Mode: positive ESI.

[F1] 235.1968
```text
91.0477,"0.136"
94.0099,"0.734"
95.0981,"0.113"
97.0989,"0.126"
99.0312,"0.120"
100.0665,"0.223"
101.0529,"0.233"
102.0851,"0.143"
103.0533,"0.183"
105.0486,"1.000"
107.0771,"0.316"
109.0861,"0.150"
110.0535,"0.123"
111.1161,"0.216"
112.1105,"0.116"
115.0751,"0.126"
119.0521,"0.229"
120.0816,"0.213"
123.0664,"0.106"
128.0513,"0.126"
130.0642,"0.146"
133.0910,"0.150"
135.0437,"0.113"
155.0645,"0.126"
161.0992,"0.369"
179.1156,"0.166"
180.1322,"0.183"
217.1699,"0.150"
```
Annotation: Not annotated. Elutes at 17.4 min.

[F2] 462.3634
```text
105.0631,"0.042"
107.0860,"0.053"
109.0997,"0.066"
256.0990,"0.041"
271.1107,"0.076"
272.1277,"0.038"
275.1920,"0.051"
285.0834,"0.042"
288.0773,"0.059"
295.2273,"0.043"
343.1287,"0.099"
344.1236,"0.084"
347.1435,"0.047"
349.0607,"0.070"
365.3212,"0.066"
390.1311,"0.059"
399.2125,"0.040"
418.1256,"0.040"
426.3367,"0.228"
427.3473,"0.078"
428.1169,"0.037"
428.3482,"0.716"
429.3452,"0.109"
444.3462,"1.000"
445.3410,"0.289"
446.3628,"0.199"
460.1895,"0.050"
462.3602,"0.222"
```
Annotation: Candidate ion formulas, none certain: C28H48NO4+ (56% of fragment height). Elutes at 17.6 min.

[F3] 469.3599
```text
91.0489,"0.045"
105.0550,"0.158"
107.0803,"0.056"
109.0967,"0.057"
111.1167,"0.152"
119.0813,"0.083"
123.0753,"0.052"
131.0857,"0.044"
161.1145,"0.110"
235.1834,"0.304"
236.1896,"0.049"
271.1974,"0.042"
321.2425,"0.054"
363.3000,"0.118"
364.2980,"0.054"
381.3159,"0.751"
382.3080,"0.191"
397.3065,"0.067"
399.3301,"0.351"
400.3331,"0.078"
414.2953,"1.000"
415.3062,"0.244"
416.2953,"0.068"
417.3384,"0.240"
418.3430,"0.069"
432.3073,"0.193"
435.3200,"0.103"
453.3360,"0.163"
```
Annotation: Small ions: 111.1167 C8H15+, 107.0803 C3H11N2O2+. Elutes at 17.5 min.

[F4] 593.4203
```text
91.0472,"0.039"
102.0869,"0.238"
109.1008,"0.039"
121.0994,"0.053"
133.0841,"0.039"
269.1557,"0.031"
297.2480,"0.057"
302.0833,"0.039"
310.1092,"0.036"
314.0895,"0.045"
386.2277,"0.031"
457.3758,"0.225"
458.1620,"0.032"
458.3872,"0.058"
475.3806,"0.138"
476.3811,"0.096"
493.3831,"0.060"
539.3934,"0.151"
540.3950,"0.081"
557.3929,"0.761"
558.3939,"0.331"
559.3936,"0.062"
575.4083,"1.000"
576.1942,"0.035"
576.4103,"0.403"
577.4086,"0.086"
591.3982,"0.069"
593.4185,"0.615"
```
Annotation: Candidate ion formulas, none certain: C33H57N2O7+ (80% of fragment height). Top candidate: [M+H]+ of C33H56N2O7. Assuming C33H57N2O7+: fragments: 575.4083 C33H55N2O6+, 557.3929 C33H53N2O5+, 540.3950 C30H54NO7+, 539.3934 C31H55O7+, 475.3806 C30H51O4+, 458.3872 C26H52NO5+, 457.3758 C29H49N2O2+, 121.0994 C9H13+. Losses from the precursor: H2O to 575.4083, 2 H2O to 557.3929. Elutes at 17.6 min.

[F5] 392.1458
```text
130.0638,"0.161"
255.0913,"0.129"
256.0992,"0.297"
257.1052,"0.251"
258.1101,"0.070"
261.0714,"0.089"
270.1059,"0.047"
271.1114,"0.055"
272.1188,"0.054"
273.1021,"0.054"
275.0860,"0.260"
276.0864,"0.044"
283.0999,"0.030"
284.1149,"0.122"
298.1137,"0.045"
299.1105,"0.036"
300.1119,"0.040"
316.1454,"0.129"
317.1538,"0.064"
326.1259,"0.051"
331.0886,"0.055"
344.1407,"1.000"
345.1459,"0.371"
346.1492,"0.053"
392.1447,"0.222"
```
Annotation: Candidate ion formulas, none certain: C18H22N3O7+ (94% of fragment height). Losses from the precursor: CH4S to 344.1407. Elutes at 17.5 min.

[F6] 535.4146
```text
102.0861,"0.087"
105.0710,"0.055" = C8H9+
107.0824,"0.044" = C3H11N2O2+
273.0836,"0.033"
298.0878,"0.038"
299.2415,"0.033"
301.1155,"0.034"
302.1374,"0.049"
302.2693,"0.033"
339.0904,"0.045"
355.2300,"0.035"
395.1352,"0.046"
398.1106,"0.039"
453.3264,"0.050"
454.3219,"0.043"
471.3532,"0.043" = C29H47N2O3+ (C2H8O2 lost)
499.3881,"1.000" = C31H51N2O3+ (2 H2O lost)
500.3847,"0.358"
501.3978,"0.084"
517.2265,"0.069"
517.4053,"0.890" = C31H53N2O4+ (H2O lost)
518.2123,"0.034"
518.4024,"0.298"
519.4103,"0.046"
533.1689,"0.044"
533.3209,"0.046"
533.4420,"0.043"
535.4077,"0.146" = C31H55N2O5+ (precursor)
```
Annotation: Likely formula C31H54N2O5 ([M+H]+, ion C31H55N2O5+). Class: Steroids and steroid derivatives. Confidence 0.89. Elutes at 17.5 min.
Candidates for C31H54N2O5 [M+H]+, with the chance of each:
  CC(=O)N(O)CCCCCNC(=O)CCC(C)C1CCC2C3C(O)CC4CC(O)CCC4(C)C3CCC12C (in silico): 0.06
  CC(=O)N(O)CCCCCNC(=O)CCC(C)C1CCC2C3CCC4CC(O)CCC4(C)C3CC(O)C12C (in silico): 0.05
  none of these: 0.89

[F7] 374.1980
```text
109.0920,"0.060"
118.0708,"0.040"
260.1198,"0.203"
261.1849,"0.052" = C17H25O2+ (C4H3NO3 lost)
269.1537,"0.048" = C18H21O2+ (C3H7NO3 lost)
280.0951,"0.042"
283.0891,"0.058"
294.1882,"0.048" = C20H24NO+ (CH4O4 lost)
298.1044,"0.047"
305.1519,"0.059"
312.2509,"0.167"
313.2574,"0.048"
321.1907,"0.044"
329.2740,"0.054"
337.2426,"0.113"
338.1761,"0.360" = C21H24NO3+ (2 H2O lost)
339.1819,"0.072"
354.0944,"0.063"
354.1852,"0.052"
354.2843,"0.135"
355.1104,"0.056"
355.2616,"0.348"
356.1885,"1.000" = C21H26NO4+ (H2O lost)
357.1868,"0.306"
357.3323,"0.048"
358.1982,"0.047"
372.2497,"0.222"
374.1945,"0.904" = C21H28NO5+ (precursor)
```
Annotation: Best ion formula, uncertain: C21H28NO5+. Confidence 0.57. Elutes at 17.6 min.

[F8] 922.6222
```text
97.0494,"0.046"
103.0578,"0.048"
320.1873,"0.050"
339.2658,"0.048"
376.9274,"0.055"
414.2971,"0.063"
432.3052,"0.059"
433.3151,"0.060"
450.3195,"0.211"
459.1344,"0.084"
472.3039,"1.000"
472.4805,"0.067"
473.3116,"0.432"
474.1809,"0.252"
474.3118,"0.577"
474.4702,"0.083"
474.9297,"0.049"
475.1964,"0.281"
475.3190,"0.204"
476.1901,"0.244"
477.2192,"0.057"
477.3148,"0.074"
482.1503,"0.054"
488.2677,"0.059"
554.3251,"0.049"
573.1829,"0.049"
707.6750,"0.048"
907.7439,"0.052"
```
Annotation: Best ion formula, uncertain: C52H86N2NaO10+. The selected precursor is its M+1 isotope peak. Confidence 0.77. Elutes at 17.4 min.

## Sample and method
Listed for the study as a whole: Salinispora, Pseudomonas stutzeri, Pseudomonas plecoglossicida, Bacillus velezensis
Acquired on: micrOTOF-Q II
Preparation in this study: Cultivation in A1 liquid medium, ethyl acetate extraction, LC-MS on micrOTOF-Q II.
Material: culture extract
Medium: A1 liquid medium
Extract: ethyl acetate
Title: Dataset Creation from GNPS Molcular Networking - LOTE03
